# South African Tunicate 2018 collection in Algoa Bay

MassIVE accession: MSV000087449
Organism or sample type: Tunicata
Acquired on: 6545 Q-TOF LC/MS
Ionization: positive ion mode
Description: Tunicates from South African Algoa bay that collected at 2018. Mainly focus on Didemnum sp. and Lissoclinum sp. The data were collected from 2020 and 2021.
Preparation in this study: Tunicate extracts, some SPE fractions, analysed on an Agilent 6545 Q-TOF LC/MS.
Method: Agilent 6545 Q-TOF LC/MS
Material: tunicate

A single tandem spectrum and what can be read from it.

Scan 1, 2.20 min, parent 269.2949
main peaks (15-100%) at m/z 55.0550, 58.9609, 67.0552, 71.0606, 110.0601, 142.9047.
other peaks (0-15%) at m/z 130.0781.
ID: Small ions: 71.0606 C3H7N2+, 55.0550 C4H7+. Formula: undetermined. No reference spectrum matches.
